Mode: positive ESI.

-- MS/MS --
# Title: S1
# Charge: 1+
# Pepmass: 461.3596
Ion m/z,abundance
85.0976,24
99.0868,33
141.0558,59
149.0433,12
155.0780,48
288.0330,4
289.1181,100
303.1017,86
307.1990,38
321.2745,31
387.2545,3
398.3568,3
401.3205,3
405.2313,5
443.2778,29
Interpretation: The ion is C29H49O4+. A better scan would help confirm this. Some main peaks are unassigned, so the spectrum may be mixed. Retention 63.0 min.

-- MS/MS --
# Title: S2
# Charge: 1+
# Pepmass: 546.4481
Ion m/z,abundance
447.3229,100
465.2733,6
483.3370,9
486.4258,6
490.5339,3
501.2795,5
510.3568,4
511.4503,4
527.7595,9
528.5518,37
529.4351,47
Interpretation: Best ion formula, uncertain: C34H60NO4+. A better scan would help confirm this. Some main peaks are unassigned, so the spectrum may be mixed. Retention 63.2 min.

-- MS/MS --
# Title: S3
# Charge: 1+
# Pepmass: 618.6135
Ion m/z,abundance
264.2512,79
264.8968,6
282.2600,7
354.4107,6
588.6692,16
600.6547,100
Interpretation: The ion is C41H80NO2+. A better scan would help confirm this. Some main peaks are unassigned, so the spectrum may be mixed. Retention 63.3 min.

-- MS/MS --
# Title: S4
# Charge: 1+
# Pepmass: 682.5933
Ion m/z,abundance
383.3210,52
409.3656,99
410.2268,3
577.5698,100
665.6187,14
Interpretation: The ion is C41H80NO6+. A better scan would help confirm this. Retention 63.4 min.

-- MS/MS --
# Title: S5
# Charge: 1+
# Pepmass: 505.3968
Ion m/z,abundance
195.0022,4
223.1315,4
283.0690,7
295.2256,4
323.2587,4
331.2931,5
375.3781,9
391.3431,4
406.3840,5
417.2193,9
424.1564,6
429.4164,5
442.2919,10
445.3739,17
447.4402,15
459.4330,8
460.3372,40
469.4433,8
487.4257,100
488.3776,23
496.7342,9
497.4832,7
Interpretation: Reads as siloxane background ion. A better scan would help confirm this. Retention 63.4 min.

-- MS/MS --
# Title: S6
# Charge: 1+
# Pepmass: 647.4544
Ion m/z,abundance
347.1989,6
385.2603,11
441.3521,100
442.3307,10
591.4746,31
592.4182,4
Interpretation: The ion is C42H64O3P+. A better scan would help confirm this. Retention 63.5 min.

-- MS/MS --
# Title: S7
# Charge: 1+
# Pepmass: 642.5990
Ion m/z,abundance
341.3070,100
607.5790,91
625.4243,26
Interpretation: The ion is C39H80NO5+. Some main peaks are unassigned, so the spectrum may be mixed. Retention 63.7 min.

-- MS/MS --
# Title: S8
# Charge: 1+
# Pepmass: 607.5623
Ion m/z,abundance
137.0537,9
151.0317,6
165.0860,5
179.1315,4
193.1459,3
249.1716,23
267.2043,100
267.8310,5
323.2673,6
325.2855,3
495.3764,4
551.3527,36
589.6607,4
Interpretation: The ion is C39H75O4+. A better scan would help confirm this. Retention 63.7 min.

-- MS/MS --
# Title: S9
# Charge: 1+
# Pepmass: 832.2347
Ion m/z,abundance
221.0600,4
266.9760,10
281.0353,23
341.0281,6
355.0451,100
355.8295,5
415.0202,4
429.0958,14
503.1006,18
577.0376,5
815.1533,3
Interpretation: Reads as siloxane background ion. A better scan would help confirm this. Retention 63.7 min.

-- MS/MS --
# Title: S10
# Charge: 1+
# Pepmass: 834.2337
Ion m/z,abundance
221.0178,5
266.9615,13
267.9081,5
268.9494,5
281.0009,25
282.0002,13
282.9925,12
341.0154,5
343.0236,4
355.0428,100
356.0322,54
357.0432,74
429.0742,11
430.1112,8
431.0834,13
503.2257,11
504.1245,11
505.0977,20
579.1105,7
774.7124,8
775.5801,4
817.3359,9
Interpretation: Reads as siloxane background ion. A better scan would help confirm this. Retention 63.7 min.

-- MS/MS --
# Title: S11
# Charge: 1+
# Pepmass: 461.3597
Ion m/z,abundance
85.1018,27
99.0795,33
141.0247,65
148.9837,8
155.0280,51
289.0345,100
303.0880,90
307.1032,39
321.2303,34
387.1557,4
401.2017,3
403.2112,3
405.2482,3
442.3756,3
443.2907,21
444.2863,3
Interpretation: The ion is C29H49O4+. A better scan would help confirm this. Some main peaks are unassigned, so the spectrum may be mixed. Retention 64.0 min.

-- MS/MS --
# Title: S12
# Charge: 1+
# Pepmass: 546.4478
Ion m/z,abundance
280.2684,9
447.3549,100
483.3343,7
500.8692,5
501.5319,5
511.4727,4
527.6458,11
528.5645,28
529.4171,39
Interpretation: Best ion formula, uncertain: C34H60NO4+. Some main peaks are unassigned, so the spectrum may be mixed. Retention 64.2 min.

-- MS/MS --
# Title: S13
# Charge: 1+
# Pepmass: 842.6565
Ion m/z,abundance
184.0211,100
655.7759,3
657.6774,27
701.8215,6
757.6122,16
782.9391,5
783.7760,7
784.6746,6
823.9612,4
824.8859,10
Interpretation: Best ion formula, uncertain: C48H93NO8P+. A better scan would help confirm this. Retention 64.4 min.

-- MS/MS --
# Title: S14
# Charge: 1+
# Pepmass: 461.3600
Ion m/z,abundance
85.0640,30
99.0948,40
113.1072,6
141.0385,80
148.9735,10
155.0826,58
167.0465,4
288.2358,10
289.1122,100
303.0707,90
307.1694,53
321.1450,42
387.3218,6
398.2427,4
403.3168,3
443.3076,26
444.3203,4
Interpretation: The ion is C29H49O4+. A better scan would help confirm this. Some main peaks are unassigned, so the spectrum may be mixed. Retention 65.0 min.

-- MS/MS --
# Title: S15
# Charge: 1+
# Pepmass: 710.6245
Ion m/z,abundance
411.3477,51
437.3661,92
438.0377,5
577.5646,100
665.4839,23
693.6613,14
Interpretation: The ion is C43H84NO6+. Retention 65.1 min.

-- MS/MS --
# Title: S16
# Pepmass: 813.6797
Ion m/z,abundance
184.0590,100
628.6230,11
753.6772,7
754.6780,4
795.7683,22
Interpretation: Best ion formula, uncertain: C47H94N2O6P+. Retention 65.1 min.

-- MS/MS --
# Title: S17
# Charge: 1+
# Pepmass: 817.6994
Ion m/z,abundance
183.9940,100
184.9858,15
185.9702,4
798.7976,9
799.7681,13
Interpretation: Best ion formula, uncertain: C47H96N2O6P+. The selected precursor is its M+2 isotope peak. Retention 65.1 min.

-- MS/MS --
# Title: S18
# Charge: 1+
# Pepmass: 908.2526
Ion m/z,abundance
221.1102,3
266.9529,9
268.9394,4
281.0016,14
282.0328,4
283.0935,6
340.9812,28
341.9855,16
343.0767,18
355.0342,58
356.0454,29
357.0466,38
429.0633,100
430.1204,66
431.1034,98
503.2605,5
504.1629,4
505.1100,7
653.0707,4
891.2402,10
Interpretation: Reads as siloxane background ion. A better scan would help confirm this. Retention 65.3 min.

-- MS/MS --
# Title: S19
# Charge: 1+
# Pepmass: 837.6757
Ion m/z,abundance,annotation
146.9810,12,C2H5NaO4P+
654.6125,100,
778.6044,39,C44H86NNaO6P+
Interpretation: Likely the lipid SM 42:1;O2 (C47H95N2O6P, [M+Na]+). Retention 66.1 min.

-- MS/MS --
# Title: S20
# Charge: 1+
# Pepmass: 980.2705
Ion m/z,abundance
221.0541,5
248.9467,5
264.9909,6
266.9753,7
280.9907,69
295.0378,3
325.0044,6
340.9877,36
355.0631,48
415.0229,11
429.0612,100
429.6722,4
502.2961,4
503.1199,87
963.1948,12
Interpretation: Reads as siloxane background ion. A better scan would help confirm this. Retention 66.4 min.

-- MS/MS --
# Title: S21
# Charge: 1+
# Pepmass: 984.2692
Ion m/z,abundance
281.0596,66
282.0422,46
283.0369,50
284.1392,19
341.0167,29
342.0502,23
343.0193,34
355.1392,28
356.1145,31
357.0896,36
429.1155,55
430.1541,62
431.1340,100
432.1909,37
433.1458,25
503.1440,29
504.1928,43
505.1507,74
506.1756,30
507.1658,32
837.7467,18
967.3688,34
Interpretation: Reads as siloxane background ion. A better scan would help confirm this. Retention 66.5 min.

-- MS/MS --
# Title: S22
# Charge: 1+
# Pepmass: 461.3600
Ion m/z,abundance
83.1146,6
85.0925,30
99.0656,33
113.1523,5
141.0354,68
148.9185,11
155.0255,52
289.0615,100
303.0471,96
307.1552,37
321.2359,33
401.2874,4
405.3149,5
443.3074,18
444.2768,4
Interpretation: Best ion formula, uncertain: C29H49O4+. A better scan would help confirm this. Some main peaks are unassigned, so the spectrum may be mixed. Retention 66.5 min.

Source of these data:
Organism: Mus musculus
Instrument: LTQ Orbitrap Velos Pro
Preparation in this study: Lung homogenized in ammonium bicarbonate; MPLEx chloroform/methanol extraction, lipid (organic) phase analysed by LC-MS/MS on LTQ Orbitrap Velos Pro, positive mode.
This injection: method: lipidomics LC-MS/MS positive mode, LTQ Orbitrap Velos Pro; time: 4 days; material: lung
Project: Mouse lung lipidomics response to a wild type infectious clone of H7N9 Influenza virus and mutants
Keywords: omics, lipidomics, H7N9
Accession: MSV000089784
